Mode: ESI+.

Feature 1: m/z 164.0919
66.021	100
53.015	68	C2HN2+
65.012	47	C3HN2+ (C4H9N3 lost)
53.023	41
54.020	39
121.047	34
79.029	33	C4H3N2+ (C3H7N3 lost)
51.022	33	C4H3+
71.035	27
67.025	27
77.013	24	C4HN2+ (C3H9N3 lost)
94.041	21	C4H4N3+ (C3H6N2 lost)
65.039	20
80.023	19	C3H2N3+ (C4H8N2 lost)
80.032	16
63.019	14
57.043	13	C2H5N2+
68.984	11
66.043	8
92.025	5	C4H2N3+ (C3H8N2 lost)
Call: Likely 6-dimethylaminopurine, CN(C)c1ncnc2nc[nH]c12 (C7H9N5, [M+H]+). Retention time: 1.3 min.
Structure candidates for C7H9N5 [M+H]+, most likely first: 6-dimethylaminopurine, CN(C)c1ncnc2nc[nH]c12, p=83%; not listed, p=17%

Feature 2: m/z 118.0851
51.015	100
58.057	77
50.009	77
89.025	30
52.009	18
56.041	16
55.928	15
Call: The ion is C5H12NO2+. Some main peaks are unassigned, so the spectrum may be mixed. Retention time: 1.4 min.

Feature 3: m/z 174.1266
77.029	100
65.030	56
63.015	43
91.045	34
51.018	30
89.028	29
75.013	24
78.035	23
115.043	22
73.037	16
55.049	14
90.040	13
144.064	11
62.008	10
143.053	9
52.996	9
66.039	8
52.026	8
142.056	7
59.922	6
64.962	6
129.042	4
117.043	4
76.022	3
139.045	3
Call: Ion formula probably C12H16N+. Some main peaks are unassigned, so the spectrum may be mixed. Retention time: 1.4 min.

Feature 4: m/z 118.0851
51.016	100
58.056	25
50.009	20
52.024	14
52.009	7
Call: The ion is C5H12NO2+. This scan alone may not settle the call. Some main peaks are unassigned, so the spectrum may be mixed. Retention time: 1.4 min.

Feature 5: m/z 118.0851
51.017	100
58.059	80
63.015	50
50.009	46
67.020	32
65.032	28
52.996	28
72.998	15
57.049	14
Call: The ion is C5H12NO2+. This scan alone may not settle the call. Some main peaks are unassigned, so the spectrum may be mixed. Retention time: 1.4 min.

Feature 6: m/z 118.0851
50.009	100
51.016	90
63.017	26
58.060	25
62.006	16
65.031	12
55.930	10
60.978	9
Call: The ion is C5H12NO2+. This scan alone may not settle the call. Some main peaks are unassigned, so the spectrum may be mixed. Retention time: 1.4 min.

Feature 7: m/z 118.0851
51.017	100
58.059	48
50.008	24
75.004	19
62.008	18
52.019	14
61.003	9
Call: The ion is C5H12NO2+. This scan alone may not settle the call. Some main peaks are unassigned, so the spectrum may be mixed. Retention time: 1.5 min.

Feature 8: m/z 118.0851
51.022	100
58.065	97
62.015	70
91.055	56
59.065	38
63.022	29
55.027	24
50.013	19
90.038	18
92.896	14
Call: Ion formula probably C5H12NO2+. Retention time: 1.5 min.

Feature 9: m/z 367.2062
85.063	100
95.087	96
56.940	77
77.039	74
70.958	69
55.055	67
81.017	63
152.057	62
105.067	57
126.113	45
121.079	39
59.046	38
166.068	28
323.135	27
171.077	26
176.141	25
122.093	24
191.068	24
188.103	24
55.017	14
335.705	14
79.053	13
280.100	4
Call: Fragments with one fitting formula: 77.039 C6H5+, 55.055 C4H7+, 55.017 C3H3O+. Retention time: 1.6 min.

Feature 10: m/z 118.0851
51.023	100	C4H3+ (CH9NO2 lost)
58.064	51	C3H8N+ (C2H4O2 lost)
50.014	47
63.019	33
62.012	22
55.936	21
56.047	20
76.028	5
53.939	4
Call: The ion is C5H12NO2+. This scan alone may not settle the call. Retention time: 1.6 min.

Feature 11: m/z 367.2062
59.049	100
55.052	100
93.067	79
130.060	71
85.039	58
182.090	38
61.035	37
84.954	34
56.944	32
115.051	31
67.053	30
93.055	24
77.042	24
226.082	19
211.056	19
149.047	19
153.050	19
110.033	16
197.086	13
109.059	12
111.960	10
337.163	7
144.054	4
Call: Fragments with one fitting formula: 110.033 C4H4N3O+, 85.039 C3H5N2O+, 59.049 C3H7O+, 55.052 C4H7+. Retention time: 1.6 min.

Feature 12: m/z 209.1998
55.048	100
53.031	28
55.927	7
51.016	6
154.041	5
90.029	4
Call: Ion formula probably C13H25N2+. This scan alone may not settle the call. Some main peaks are unassigned, so the spectrum may be mixed. Retention time: 1.6 min.

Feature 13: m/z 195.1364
77.037	100	C6H5+
78.043	26
51.021	22	C4H3+
66.038	16
55.055	16	C4H7+
65.036	12
53.039	11	C4H5+
79.053	10	C6H7+
80.939	9
69.062	9
55.016	8
152.059	8
91.051	7
63.021	6
166.059	5
57.030	4
Call: C12H19O2+; most likely C12H18O2 as [M+H]+. No structure assigned. This scan alone may not settle the call. Retention time: 1.7 min.

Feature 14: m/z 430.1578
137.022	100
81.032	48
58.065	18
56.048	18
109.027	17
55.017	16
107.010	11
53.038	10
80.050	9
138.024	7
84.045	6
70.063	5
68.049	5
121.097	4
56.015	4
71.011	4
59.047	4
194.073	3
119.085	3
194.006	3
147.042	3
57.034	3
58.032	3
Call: Fragments with one fitting formula: 84.045 C4H6NO+, 80.050 C5H6N+, 70.063 C4H8N+, 58.065 C3H8N+, 56.048 C3H6N+, 55.017 C3H3O+. Ranked ion formulas (unconfirmed): C21H24N3O7+ (93% of fragment height). Retention time: 1.7 min.

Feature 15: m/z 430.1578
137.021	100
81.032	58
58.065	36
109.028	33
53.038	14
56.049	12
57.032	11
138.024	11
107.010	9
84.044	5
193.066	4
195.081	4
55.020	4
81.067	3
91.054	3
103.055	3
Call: Fragments with one fitting formula: 58.065 C3H8N+, 57.032 C3H5O+, 56.049 C3H6N+. Retention time: 1.7 min.

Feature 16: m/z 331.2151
158.094	100	C11H12N+
299.149	88
171.103	55
285.136	44
157.088	32
156.081	30	C11H10N+
258.123	28
300.157	28
143.070	27
115.054	25	C9H7+
243.102	20
284.126	19
170.094	19
144.080	17	C10H10N+
142.063	17
91.053	14	C7H7+
297.135	11
159.094	10
184.108	9
286.138	9
260.129	8
217.082	8
128.060	8
215.084	7	C17H11+
71.067	7
77.038	7	C6H5+
256.095	6
259.116	6
287.139	6
169.082	6
270.110	6
298.136	6
283.117	6
103.052	6	C8H7+
117.052	5
245.105	5
Call: Tentatively CN1C(=CC2=[N+](C)c3ccccc3C2(C)C)C(C)(C)c2ccccc21 (C23H27N2, [M]+). Retention time: 1.8 min.
Structure candidates for C23H27N2 [M]+, most likely first: CN1C(=CC2=[N+](C)c3ccccc3C2(C)C)C(C)(C)c2ccccc21, p=59%; not listed, p=41%

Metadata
Species: Antarctic bacteria
Acquired on: Agilent QTOF
Sample: medium: ISP4; treatment: lipopolysaccharide (LPS)
Dataset: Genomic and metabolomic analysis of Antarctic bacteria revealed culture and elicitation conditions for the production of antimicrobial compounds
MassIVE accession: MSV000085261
